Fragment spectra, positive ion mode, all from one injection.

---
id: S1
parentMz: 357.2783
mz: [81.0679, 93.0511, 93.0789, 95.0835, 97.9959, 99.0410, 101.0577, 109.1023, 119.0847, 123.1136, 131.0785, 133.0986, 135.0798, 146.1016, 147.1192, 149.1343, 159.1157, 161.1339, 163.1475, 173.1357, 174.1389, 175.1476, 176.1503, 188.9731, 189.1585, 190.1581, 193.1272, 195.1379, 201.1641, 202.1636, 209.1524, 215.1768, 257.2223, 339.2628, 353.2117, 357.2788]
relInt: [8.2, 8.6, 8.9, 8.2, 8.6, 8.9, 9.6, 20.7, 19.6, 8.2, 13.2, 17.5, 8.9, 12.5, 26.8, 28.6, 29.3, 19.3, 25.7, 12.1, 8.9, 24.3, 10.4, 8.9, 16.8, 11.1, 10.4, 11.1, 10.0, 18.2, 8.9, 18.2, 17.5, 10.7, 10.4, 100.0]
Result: Ion formula C24H37O2+; adduct and structure open. Retention time: 250 s.

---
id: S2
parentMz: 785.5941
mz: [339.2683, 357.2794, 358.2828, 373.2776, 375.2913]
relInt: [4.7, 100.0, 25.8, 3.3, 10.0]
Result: Ion formula C48H81O8+; adduct and structure open. This scan alone may not settle the call. Retention time: 256 s.

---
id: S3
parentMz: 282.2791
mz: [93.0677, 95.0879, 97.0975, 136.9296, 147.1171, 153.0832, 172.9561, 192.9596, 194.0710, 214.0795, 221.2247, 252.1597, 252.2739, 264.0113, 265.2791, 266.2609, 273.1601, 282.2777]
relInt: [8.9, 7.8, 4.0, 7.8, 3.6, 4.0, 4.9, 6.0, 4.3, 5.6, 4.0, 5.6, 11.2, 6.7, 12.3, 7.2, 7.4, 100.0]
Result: Best ion formula, uncertain: C18H36NO+. Retention time: 266 s.

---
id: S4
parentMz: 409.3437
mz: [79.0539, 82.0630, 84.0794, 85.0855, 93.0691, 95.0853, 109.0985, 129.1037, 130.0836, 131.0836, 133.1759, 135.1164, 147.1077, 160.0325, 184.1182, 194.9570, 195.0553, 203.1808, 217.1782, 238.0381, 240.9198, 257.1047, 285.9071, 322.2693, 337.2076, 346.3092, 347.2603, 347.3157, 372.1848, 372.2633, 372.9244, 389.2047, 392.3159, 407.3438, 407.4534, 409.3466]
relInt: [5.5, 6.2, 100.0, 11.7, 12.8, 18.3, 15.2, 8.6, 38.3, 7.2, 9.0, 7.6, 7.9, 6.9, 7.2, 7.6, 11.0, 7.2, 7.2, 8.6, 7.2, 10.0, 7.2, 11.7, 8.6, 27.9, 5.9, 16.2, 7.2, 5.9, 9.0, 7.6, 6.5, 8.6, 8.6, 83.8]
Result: Fragments with one fitting formula: 135.1164 C10H15+, 95.0853 C7H11+, 93.0691 C7H9+, 84.0794 C5H10N+, 79.0539 C6H7+. Retention time: 267 s.

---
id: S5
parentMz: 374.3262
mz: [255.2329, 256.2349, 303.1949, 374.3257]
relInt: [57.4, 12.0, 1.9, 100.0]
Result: Best ion formula, uncertain: C21H44NO4+. This scan alone may not settle the call. Retention time: 268 s.

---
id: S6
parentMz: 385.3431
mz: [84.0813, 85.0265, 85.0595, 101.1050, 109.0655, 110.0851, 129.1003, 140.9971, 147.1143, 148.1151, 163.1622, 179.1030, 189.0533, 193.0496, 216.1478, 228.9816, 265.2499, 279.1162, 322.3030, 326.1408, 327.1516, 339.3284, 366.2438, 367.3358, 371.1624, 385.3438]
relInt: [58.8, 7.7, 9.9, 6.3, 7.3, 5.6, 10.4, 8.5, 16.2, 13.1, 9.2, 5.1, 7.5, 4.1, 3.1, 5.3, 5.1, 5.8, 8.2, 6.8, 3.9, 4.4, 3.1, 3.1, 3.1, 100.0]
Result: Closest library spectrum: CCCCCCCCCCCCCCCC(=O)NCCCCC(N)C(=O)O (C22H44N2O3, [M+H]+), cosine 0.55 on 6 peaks; too weak to name it. Ranked ion formulas (unconfirmed): C22H45N2O3+, score 0.32. Fragments with one fitting formula: 84.0813 C5H10N+. Retention time: 280 s.

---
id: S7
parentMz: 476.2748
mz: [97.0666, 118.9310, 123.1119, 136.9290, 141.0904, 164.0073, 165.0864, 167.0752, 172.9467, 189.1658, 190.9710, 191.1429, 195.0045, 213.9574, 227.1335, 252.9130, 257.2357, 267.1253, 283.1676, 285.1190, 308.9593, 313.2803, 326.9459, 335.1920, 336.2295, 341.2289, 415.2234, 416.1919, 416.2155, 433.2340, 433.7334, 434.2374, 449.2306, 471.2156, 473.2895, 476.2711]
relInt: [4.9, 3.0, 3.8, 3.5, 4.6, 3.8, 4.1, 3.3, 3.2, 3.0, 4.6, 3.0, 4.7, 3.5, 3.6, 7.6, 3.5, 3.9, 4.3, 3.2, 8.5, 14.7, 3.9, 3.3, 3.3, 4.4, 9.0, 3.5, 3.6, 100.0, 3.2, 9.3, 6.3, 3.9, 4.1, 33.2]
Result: Best ion formula, uncertain: C21H44NNaO7P+. This scan alone may not settle the call. Retention time: 284 s.

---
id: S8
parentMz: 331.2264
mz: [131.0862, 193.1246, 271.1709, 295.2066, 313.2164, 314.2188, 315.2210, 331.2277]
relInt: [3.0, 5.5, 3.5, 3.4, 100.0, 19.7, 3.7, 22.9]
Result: Likely formula C21H30O3 ([M+H]+, ion C21H31O3+). This scan alone may not settle the call. Confidence 0.72. Retention time: 291 s.
Fragment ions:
  331.2277: C21H31O3+ precursor
  313.2164: C21H29O2+

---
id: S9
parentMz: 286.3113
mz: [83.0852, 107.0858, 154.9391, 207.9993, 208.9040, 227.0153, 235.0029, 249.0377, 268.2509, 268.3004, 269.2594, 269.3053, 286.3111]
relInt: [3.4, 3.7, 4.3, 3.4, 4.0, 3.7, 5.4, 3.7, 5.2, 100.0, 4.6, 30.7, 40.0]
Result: Ion formula C18H40NO+; adduct and structure open. This scan alone may not settle the call. Retention time: 293 s.

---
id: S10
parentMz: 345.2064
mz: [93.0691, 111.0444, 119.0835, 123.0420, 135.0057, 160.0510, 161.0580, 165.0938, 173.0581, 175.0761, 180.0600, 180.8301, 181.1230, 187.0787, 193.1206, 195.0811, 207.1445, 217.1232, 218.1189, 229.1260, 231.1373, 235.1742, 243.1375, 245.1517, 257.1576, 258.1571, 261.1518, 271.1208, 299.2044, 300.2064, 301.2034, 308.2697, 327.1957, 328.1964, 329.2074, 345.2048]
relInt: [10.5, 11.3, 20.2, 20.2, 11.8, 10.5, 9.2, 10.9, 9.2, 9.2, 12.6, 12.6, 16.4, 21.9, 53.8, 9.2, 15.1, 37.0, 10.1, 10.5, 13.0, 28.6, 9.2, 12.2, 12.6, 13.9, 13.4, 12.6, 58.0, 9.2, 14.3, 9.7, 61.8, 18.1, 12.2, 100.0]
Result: [M+H]+ of C21H28O4; best candidate, uncertain: 11-Nor-9-carboxy-.DELTA.9-THC, CCCCCc1cc(O)c2c(c1)OC(C)(C)C1CCC(C(=O)O)=CC21. Retention time: 296 s.

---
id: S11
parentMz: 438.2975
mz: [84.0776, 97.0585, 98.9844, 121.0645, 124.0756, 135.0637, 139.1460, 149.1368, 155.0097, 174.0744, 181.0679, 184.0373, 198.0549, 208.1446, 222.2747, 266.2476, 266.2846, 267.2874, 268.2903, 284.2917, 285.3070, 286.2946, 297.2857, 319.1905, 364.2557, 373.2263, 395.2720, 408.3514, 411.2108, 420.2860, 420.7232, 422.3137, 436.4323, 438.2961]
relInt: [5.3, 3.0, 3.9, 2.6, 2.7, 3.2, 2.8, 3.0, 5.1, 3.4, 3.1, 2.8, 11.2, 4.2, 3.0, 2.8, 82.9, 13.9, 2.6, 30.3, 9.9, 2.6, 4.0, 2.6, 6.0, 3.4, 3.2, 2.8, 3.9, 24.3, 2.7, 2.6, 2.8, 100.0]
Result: Ion formula C21H45NO6P+; adduct and structure open. This scan alone may not settle the call. Retention time: 299 s.

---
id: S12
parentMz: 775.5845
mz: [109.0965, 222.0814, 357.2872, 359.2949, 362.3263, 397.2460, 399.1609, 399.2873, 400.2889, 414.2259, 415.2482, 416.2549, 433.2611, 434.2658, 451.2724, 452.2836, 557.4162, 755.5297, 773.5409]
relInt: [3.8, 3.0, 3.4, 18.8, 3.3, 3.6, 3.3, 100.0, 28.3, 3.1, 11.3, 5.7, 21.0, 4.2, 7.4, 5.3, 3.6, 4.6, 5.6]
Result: Ion formula C48H80NaO6+; adduct and structure open. This scan alone may not settle the call. Confidence 0.95. Retention time: 315 s.
Fragment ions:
  415.2482: C25H35O5+

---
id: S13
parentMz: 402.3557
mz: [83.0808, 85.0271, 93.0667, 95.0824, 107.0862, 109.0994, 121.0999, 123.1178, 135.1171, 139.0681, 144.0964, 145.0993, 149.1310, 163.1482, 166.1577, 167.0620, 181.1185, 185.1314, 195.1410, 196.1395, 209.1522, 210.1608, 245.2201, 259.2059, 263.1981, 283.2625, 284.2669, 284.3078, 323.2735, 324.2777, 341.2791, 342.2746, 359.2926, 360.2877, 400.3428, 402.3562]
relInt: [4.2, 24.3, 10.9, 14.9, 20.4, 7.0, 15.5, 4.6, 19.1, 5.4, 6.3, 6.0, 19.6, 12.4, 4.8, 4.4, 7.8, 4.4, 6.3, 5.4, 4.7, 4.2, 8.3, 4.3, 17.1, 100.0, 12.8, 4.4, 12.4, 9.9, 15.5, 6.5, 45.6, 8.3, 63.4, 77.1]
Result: Best ion formula, uncertain: C23H48NO4+. This scan alone may not settle the call. Retention time: 316 s.

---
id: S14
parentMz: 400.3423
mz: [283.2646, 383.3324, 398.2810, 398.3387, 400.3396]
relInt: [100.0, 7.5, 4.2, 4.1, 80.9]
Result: Best ion formula, uncertain: C23H46NO4+. This scan alone may not settle the call. Retention time: 322 s.

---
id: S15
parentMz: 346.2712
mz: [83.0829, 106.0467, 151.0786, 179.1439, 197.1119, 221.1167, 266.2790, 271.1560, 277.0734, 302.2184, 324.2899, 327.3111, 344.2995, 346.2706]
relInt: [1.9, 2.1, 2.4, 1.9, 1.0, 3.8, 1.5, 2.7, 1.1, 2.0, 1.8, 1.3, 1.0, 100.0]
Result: Ion formula C20H37NNaO2+; adduct and structure open. This ion alone may not settle the call. Retention time: 331 s.

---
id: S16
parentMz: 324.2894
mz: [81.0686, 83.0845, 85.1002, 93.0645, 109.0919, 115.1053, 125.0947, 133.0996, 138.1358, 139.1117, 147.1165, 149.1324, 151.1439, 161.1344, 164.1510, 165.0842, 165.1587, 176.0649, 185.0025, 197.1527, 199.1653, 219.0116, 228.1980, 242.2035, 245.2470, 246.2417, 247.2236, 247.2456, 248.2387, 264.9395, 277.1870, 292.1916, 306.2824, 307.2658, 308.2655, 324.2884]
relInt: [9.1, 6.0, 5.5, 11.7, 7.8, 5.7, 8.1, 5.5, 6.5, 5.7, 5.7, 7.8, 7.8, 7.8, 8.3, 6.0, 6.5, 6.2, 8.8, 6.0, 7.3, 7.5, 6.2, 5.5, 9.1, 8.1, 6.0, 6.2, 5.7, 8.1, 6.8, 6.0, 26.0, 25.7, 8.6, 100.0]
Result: Ion formula C20H38NO2+; adduct and structure open. Retention time: 332 s.

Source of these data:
Species: Homo sapiens
Instrument: maXis
Extract: methanol-water (1:1)
Material: feces
Clinical group: healthy
Method: reverse phase C18, ESI positive, maXis II
Project: twin study
